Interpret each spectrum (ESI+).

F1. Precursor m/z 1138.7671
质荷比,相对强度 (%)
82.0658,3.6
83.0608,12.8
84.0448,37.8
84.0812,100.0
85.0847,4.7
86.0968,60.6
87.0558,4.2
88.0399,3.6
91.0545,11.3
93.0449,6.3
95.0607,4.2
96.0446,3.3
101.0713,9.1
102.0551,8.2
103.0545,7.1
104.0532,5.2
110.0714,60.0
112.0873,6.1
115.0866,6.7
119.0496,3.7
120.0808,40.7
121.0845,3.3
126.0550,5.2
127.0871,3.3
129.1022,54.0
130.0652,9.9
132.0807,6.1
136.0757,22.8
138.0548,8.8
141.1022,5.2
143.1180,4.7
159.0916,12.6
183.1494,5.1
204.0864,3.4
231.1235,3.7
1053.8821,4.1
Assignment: Small ions: 159.0916 C10H11N2+, 141.1022 C7H13N2O+, 138.0548 C7H8NO2+, 136.0757 C8H10NO+, 132.0807 C9H10N+, 130.0652 C9H8N+, 129.1022 C6H13N2O+, 126.0550 C6H8NO2+, 120.0808 C8H10N+, 115.0866 C5H11N2O+, 112.0873 C5H10N3+, 110.0714 C5H8N3+, 103.0545 C8H7+, 102.0551 C4H8NO2+, 101.0713 C4H9N2O+, 93.0449 C5H5N2+, 91.0545 C7H7+, 86.0968 C5H12N+, 84.0812 C5H10N+, 84.0448 C4H6NO+, 83.0608 C4H7N2+. Often a marker: 136.0757 (tyrosine immonium), 120.0808 (phenylalanine immonium), 110.0714 (histidine immonium); isomers are possible. Elutes at 5.9 min.

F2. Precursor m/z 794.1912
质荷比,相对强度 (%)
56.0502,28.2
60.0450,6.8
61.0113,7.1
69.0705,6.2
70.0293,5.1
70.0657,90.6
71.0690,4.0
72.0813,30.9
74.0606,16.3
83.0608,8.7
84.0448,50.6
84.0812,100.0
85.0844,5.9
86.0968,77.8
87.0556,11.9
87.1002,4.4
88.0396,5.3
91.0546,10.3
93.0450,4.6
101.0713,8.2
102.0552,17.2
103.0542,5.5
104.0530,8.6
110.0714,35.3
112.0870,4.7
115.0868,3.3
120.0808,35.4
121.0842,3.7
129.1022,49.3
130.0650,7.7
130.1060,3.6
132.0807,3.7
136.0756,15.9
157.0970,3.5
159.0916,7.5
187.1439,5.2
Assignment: Small ions: 159.0916 C10H11N2+, 136.0756 C8H10NO+, 130.0650 C9H8N+, 129.1022 C6H13N2O+, 120.0808 C8H10N+, 110.0714 C5H8N3+, 103.0542 C8H7+, 102.0552 C4H8NO2+, 101.0713 C4H9N2O+, 91.0546 C7H7+, 88.0396 C3H6NO2+, 87.0556 C3H7N2O+, 86.0968 C5H12N+, 84.0812 C5H10N+, 84.0448 C4H6NO+, 83.0608 C4H7N2+, 74.0606 C3H8NO+, 72.0813 C4H10N+, 70.0657 C4H8N+, 70.0293 C3H4NO+, 69.0705 C5H9+, 60.0450 C2H6NO+. Often a marker: 136.0756 (tyrosine immonium), 120.0808 (phenylalanine immonium), 110.0714 (histidine immonium); isomers are possible. Elutes at 6.0 min.

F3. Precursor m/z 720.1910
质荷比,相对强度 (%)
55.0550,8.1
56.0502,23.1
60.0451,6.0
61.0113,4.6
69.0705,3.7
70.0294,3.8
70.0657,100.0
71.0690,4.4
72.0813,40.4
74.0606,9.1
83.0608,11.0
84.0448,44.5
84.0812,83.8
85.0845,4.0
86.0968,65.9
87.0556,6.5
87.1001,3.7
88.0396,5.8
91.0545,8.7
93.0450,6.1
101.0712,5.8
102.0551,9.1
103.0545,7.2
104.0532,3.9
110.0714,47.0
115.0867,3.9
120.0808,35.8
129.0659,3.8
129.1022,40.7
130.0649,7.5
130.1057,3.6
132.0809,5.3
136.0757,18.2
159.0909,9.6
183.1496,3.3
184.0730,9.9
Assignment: Small ions: 136.0757 C8H10NO+, 132.0809 C9H10N+, 130.0649 C9H8N+, 129.1022 C6H13N2O+, 120.0808 C8H10N+, 110.0714 C5H8N3+, 103.0545 C8H7+, 102.0551 C4H8NO2+, 101.0712 C4H9N2O+, 93.0450 C5H5N2+, 91.0545 C7H7+, 88.0396 C3H6NO2+, 87.0556 C3H7N2O+, 86.0968 C5H12N+, 84.0812 C5H10N+, 84.0448 C4H6NO+, 83.0608 C4H7N2+, 74.0606 C3H8NO+, 72.0813 C4H10N+, 70.0657 C4H8N+. Often a marker: 136.0757 (tyrosine immonium), 120.0808 (phenylalanine immonium), 110.0714 (histidine immonium); isomers are possible. Elutes at 6.0 min.

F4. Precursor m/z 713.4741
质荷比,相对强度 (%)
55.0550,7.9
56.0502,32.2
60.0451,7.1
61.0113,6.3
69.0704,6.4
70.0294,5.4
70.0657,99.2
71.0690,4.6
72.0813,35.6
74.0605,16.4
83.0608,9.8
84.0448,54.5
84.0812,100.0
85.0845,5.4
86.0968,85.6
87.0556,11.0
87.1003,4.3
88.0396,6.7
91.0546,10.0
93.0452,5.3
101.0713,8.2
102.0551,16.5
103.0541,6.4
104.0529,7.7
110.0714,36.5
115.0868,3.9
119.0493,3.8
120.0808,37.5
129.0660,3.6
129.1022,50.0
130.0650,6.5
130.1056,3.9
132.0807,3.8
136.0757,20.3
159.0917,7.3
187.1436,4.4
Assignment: Small ions: 159.0917 C10H11N2+, 136.0757 C8H10NO+, 130.0650 C9H8N+, 129.1022 C6H13N2O+, 120.0808 C8H10N+, 110.0714 C5H8N3+, 103.0541 C8H7+, 102.0551 C4H8NO2+, 101.0713 C4H9N2O+, 93.0452 C5H5N2+, 91.0546 C7H7+, 88.0396 C3H6NO2+, 87.0556 C3H7N2O+, 86.0968 C5H12N+, 84.0812 C5H10N+, 84.0448 C4H6NO+, 83.0608 C4H7N2+, 74.0605 C3H8NO+, 72.0813 C4H10N+, 70.0657 C4H8N+, 70.0294 C3H4NO+, 69.0704 C5H9+. Often a marker: 136.0757 (tyrosine immonium), 120.0808 (phenylalanine immonium), 110.0714 (histidine immonium); isomers are possible. Elutes at 6.0 min.

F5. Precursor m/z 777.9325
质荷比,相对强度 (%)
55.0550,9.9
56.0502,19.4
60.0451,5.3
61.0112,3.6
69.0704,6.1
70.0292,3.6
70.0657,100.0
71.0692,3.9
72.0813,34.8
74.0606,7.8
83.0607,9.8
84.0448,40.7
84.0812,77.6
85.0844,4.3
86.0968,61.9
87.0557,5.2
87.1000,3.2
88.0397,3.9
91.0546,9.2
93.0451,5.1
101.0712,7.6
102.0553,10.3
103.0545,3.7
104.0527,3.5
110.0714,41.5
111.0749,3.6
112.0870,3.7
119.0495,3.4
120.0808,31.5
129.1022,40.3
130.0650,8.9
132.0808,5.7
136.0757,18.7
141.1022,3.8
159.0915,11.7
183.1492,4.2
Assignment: Small ions: 136.0757 C8H10NO+, 132.0808 C9H10N+, 130.0650 C9H8N+, 129.1022 C6H13N2O+, 120.0808 C8H10N+, 110.0714 C5H8N3+, 102.0553 C4H8NO2+, 101.0712 C4H9N2O+, 93.0451 C5H5N2+, 91.0546 C7H7+, 87.0557 C3H7N2O+, 86.0968 C5H12N+, 84.0812 C5H10N+, 84.0448 C4H6NO+, 83.0607 C4H7N2+, 74.0606 C3H8NO+, 72.0813 C4H10N+, 70.0657 C4H8N+, 69.0704 C5H9+. Often a marker: 136.0757 (tyrosine immonium), 120.0808 (phenylalanine immonium), 110.0714 (histidine immonium); isomers are possible. Elutes at 6.0 min.

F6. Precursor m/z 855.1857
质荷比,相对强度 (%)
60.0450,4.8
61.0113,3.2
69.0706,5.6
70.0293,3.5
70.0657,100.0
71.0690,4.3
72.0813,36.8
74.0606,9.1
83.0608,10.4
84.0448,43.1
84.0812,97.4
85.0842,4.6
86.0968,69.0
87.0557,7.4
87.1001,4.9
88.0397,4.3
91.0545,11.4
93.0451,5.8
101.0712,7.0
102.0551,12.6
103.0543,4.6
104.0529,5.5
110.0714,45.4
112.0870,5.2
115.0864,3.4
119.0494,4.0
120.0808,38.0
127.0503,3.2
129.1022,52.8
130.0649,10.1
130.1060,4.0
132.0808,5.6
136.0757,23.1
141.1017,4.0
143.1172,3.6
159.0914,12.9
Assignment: Small ions: 136.0757 C8H10NO+, 132.0808 C9H10N+, 129.1022 C6H13N2O+, 120.0808 C8H10N+, 112.0870 C5H10N3+, 110.0714 C5H8N3+, 102.0551 C4H8NO2+, 101.0712 C4H9N2O+, 93.0451 C5H5N2+, 91.0545 C7H7+, 87.0557 C3H7N2O+, 86.0968 C5H12N+, 84.0812 C5H10N+, 84.0448 C4H6NO+, 83.0608 C4H7N2+, 74.0606 C3H8NO+, 72.0813 C4H10N+, 70.0657 C4H8N+. Often a marker: 136.0757 (tyrosine immonium), 120.0808 (phenylalanine immonium), 110.0714 (histidine immonium); isomers are possible. Elutes at 6.0 min.

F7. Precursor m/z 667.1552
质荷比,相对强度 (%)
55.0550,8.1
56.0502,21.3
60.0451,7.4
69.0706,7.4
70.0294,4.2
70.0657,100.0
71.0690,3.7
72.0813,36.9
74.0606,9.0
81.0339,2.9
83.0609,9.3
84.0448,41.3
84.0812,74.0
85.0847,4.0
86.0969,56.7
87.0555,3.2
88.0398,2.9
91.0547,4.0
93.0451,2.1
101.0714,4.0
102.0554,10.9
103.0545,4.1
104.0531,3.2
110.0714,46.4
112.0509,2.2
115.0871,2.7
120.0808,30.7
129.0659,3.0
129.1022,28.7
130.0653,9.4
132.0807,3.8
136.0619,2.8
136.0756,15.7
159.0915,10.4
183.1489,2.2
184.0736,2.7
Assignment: Small ions: 136.0756 C8H10NO+, 130.0653 C9H8N+, 129.1022 C6H13N2O+, 120.0808 C8H10N+, 110.0714 C5H8N3+, 102.0554 C4H8NO2+, 86.0969 C5H12N+, 84.0812 C5H10N+, 84.0448 C4H6NO+, 83.0609 C4H7N2+, 74.0606 C3H8NO+, 72.0813 C4H10N+, 70.0657 C4H8N+. Often a marker: 136.0756 (tyrosine immonium), 120.0808 (phenylalanine immonium), 110.0714 (histidine immonium); isomers are possible. Elutes at 6.0 min.

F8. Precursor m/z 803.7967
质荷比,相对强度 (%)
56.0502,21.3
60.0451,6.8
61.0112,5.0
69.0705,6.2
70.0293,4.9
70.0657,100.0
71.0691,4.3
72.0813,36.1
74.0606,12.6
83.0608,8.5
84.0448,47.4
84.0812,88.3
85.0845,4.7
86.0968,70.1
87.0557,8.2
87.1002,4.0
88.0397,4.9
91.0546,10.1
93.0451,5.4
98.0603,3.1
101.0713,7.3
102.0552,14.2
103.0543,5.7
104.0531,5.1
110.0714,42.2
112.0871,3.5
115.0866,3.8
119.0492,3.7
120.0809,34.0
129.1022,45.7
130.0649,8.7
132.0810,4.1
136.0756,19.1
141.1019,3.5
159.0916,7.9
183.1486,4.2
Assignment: Small ions: 159.0916 C10H11N2+, 136.0756 C8H10NO+, 129.1022 C6H13N2O+, 120.0809 C8H10N+, 110.0714 C5H8N3+, 103.0543 C8H7+, 102.0552 C4H8NO2+, 101.0713 C4H9N2O+, 93.0451 C5H5N2+, 91.0546 C7H7+, 87.0557 C3H7N2O+, 86.0968 C5H12N+, 84.0812 C5H10N+, 84.0448 C4H6NO+, 83.0608 C4H7N2+, 74.0606 C3H8NO+, 72.0813 C4H10N+, 70.0657 C4H8N+, 69.0705 C5H9+. Often a marker: 136.0756 (tyrosine immonium), 120.0809 (phenylalanine immonium), 110.0714 (histidine immonium); isomers are possible. Elutes at 6.0 min.

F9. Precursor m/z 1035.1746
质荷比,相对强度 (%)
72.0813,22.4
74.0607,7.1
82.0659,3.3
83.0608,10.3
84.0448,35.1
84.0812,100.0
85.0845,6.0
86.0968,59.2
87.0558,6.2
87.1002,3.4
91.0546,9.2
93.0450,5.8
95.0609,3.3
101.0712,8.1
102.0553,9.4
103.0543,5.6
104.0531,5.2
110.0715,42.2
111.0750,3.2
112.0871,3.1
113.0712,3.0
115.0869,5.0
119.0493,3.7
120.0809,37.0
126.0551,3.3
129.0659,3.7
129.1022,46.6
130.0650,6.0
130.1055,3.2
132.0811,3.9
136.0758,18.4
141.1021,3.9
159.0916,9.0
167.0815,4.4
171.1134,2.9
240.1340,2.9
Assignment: Small ions: 159.0916 C10H11N2+, 136.0758 C8H10NO+, 130.0650 C9H8N+, 129.1022 C6H13N2O+, 120.0809 C8H10N+, 115.0869 C5H11N2O+, 110.0715 C5H8N3+, 103.0543 C8H7+, 102.0553 C4H8NO2+, 101.0712 C4H9N2O+, 93.0450 C5H5N2+, 91.0546 C7H7+, 87.0558 C3H7N2O+, 86.0968 C5H12N+, 84.0812 C5H10N+, 84.0448 C4H6NO+, 83.0608 C4H7N2+, 74.0607 C3H8NO+, 72.0813 C4H10N+. Often a marker: 136.0758 (tyrosine immonium), 120.0809 (phenylalanine immonium), 110.0715 (histidine immonium); isomers are possible. Elutes at 6.0 min.

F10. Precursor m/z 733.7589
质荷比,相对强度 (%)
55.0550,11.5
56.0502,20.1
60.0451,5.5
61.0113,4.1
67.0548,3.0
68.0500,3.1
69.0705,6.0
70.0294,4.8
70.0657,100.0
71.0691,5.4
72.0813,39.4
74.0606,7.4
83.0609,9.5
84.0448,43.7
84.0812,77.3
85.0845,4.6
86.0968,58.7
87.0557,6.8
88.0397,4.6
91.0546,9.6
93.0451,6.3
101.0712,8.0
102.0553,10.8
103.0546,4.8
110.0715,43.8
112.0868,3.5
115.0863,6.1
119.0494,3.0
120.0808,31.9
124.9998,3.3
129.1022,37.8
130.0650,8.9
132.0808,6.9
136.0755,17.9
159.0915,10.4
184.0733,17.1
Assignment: Small ions: 136.0755 C8H10NO+, 132.0808 C9H10N+, 130.0650 C9H8N+, 129.1022 C6H13N2O+, 120.0808 C8H10N+, 110.0715 C5H8N3+, 102.0553 C4H8NO2+, 101.0712 C4H9N2O+, 93.0451 C5H5N2+, 91.0546 C7H7+, 87.0557 C3H7N2O+, 86.0968 C5H12N+, 84.0812 C5H10N+, 84.0448 C4H6NO+, 83.0609 C4H7N2+, 74.0606 C3H8NO+, 72.0813 C4H10N+, 70.0657 C4H8N+, 69.0705 C5H9+, 60.0451 C2H6NO+. Often a marker: 136.0755 (tyrosine immonium), 120.0808 (phenylalanine immonium), 110.0715 (histidine immonium); isomers are possible. Elutes at 6.1 min.

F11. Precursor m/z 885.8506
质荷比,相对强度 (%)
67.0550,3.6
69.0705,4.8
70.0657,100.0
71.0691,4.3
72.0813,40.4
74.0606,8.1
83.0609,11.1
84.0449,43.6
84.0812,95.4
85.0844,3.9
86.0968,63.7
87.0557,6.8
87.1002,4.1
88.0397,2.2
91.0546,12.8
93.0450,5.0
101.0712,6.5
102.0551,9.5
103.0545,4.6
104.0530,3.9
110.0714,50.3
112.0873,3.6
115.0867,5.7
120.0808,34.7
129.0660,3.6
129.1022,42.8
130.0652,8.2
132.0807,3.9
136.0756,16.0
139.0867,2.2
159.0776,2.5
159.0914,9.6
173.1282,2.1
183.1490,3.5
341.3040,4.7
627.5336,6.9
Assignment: Small ions: 136.0756 C8H10NO+, 130.0652 C9H8N+, 129.1022 C6H13N2O+, 120.0808 C8H10N+, 115.0867 C5H11N2O+, 110.0714 C5H8N3+, 102.0551 C4H8NO2+, 101.0712 C4H9N2O+, 91.0546 C7H7+, 87.0557 C3H7N2O+, 86.0968 C5H12N+, 84.0812 C5H10N+, 84.0449 C4H6NO+, 83.0609 C4H7N2+, 74.0606 C3H8NO+, 72.0813 C4H10N+, 70.0657 C4H8N+. Often a marker: 136.0756 (tyrosine immonium), 120.0808 (phenylalanine immonium), 110.0714 (histidine immonium); isomers are possible. Elutes at 6.1 min.

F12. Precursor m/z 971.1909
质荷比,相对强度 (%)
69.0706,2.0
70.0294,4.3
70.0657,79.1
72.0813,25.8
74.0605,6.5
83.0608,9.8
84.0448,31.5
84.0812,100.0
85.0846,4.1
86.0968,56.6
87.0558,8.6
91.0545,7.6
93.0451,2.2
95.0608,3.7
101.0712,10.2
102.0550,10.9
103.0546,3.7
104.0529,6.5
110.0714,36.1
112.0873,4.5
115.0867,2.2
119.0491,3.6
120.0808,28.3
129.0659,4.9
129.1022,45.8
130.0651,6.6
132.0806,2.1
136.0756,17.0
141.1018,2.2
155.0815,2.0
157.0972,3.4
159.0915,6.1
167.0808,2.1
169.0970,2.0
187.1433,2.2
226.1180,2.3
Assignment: Small ions: 136.0756 C8H10NO+, 130.0651 C9H8N+, 129.1022 C6H13N2O+, 120.0808 C8H10N+, 110.0714 C5H8N3+, 102.0550 C4H8NO2+, 101.0712 C4H9N2O+, 91.0545 C7H7+, 87.0558 C3H7N2O+, 86.0968 C5H12N+, 84.0812 C5H10N+, 84.0448 C4H6NO+, 83.0608 C4H7N2+, 74.0605 C3H8NO+, 72.0813 C4H10N+, 70.0657 C4H8N+. Often a marker: 136.0756 (tyrosine immonium), 120.0808 (phenylalanine immonium), 110.0714 (histidine immonium); isomers are possible. Elutes at 6.1 min.

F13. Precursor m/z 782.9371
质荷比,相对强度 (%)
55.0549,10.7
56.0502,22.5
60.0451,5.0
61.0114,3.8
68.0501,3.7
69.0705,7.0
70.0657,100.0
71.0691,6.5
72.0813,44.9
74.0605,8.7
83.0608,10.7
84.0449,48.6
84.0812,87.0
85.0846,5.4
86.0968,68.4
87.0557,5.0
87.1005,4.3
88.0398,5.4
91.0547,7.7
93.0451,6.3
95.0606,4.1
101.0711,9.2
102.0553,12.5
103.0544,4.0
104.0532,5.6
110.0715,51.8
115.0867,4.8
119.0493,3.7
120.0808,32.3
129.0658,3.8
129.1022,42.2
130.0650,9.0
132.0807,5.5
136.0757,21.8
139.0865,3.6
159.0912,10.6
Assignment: Small ions: 136.0757 C8H10NO+, 132.0807 C9H10N+, 130.0650 C9H8N+, 129.1022 C6H13N2O+, 120.0808 C8H10N+, 110.0715 C5H8N3+, 102.0553 C4H8NO2+, 101.0711 C4H9N2O+, 93.0451 C5H5N2+, 91.0547 C7H7+, 88.0398 C3H6NO2+, 87.0557 C3H7N2O+, 86.0968 C5H12N+, 84.0812 C5H10N+, 84.0449 C4H6NO+, 83.0608 C4H7N2+, 74.0605 C3H8NO+, 72.0813 C4H10N+, 70.0657 C4H8N+, 69.0705 C5H9+, 60.0451 C2H6NO+. Often a marker: 136.0757 (tyrosine immonium), 120.0808 (phenylalanine immonium), 110.0715 (histidine immonium); isomers are possible. Elutes at 6.1 min.

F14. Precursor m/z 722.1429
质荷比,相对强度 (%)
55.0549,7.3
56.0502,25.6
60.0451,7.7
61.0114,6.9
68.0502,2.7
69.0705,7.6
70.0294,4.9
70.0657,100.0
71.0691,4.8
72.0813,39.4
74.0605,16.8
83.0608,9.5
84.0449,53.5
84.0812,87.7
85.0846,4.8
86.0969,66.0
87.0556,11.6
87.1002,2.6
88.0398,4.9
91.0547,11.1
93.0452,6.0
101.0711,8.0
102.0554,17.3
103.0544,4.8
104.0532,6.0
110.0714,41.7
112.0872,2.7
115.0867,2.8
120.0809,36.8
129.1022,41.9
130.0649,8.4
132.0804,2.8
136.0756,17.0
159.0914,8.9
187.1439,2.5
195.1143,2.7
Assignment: Small ions: 136.0756 C8H10NO+, 129.1022 C6H13N2O+, 120.0809 C8H10N+, 110.0714 C5H8N3+, 102.0554 C4H8NO2+, 101.0711 C4H9N2O+, 93.0452 C5H5N2+, 91.0547 C7H7+, 87.0556 C3H7N2O+, 86.0969 C5H12N+, 84.0812 C5H10N+, 84.0449 C4H6NO+, 83.0608 C4H7N2+, 74.0605 C3H8NO+, 72.0813 C4H10N+, 70.0657 C4H8N+, 69.0705 C5H9+. Often a marker: 136.0756 (tyrosine immonium), 120.0809 (phenylalanine immonium), 110.0714 (histidine immonium); isomers are possible. Elutes at 6.1 min.

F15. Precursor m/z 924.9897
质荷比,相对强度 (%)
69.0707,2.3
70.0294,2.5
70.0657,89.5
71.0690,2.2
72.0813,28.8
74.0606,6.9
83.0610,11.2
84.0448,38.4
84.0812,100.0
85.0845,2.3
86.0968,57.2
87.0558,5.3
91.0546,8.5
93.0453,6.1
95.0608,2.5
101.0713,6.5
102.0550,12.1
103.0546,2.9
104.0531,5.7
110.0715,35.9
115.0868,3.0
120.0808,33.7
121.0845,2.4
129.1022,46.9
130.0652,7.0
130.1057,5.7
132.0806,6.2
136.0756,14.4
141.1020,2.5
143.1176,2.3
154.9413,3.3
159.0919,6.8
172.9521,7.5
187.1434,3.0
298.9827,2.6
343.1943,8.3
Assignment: Small ions: 159.0919 C10H11N2+, 136.0756 C8H10NO+, 132.0806 C9H10N+, 130.0652 C9H8N+, 129.1022 C6H13N2O+, 120.0808 C8H10N+, 110.0715 C5H8N3+, 102.0550 C4H8NO2+, 101.0713 C4H9N2O+, 93.0453 C5H5N2+, 91.0546 C7H7+, 87.0558 C3H7N2O+, 86.0968 C5H12N+, 84.0812 C5H10N+, 84.0448 C4H6NO+, 83.0610 C4H7N2+, 74.0606 C3H8NO+, 72.0813 C4H10N+, 70.0657 C4H8N+. Often a marker: 120.0808 (phenylalanine immonium), 110.0715 (histidine immonium), 86.0968 (leucine or isoleucine immonium); isomers are possible. Elutes at 6.1 min.

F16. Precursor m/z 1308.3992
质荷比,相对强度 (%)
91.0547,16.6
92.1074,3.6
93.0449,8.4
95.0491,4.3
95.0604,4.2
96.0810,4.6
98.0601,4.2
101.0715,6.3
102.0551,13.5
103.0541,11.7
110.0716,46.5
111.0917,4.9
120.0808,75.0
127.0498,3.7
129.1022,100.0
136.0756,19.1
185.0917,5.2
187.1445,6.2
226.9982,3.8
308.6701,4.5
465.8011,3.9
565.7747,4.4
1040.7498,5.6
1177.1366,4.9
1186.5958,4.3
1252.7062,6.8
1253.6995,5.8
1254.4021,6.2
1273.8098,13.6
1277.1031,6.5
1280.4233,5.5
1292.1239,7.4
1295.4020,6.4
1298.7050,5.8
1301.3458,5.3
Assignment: Small ions: 136.0756 C8H10NO+, 129.1022 C6H13N2O+, 120.0808 C8H10N+, 110.0716 C5H8N3+, 103.0541 C8H7+, 102.0551 C4H8NO2+, 101.0715 C4H9N2O+, 93.0449 C5H5N2+, 91.0547 C7H7+. Often a marker: 136.0756 (tyrosine immonium), 120.0808 (phenylalanine immonium), 110.0716 (histidine immonium); isomers are possible. Elutes at 6.1 min.

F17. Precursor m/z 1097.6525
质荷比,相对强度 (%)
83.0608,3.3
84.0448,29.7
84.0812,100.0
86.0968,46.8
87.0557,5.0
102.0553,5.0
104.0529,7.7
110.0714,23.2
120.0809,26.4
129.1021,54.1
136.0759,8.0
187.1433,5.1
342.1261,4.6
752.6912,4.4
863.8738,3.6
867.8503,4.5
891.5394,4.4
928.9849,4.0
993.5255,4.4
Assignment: Small ions: 136.0759 C8H10NO+, 129.1021 C6H13N2O+, 120.0809 C8H10N+, 110.0714 C5H8N3+, 87.0557 C3H7N2O+, 86.0968 C5H12N+, 84.0812 C5H10N+, 84.0448 C4H6NO+. Often a marker: 120.0809 (phenylalanine immonium), 110.0714 (histidine immonium), 86.0968 (leucine or isoleucine immonium); isomers are possible. Elutes at 6.2 min.

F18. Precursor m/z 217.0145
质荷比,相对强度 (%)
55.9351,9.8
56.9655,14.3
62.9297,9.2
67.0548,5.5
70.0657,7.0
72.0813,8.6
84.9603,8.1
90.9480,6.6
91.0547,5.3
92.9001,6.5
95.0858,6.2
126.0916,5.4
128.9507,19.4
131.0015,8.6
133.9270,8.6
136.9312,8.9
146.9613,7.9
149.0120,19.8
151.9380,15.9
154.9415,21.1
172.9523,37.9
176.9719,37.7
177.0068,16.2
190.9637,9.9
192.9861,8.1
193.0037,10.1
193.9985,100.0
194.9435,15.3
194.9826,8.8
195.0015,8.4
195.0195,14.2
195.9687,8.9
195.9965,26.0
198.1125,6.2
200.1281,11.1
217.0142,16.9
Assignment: Not annotated. Elutes at 6.2 min.

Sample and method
Acquired on: Q Exactive Plus
Method: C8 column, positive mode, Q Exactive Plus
Run type: blank
Project: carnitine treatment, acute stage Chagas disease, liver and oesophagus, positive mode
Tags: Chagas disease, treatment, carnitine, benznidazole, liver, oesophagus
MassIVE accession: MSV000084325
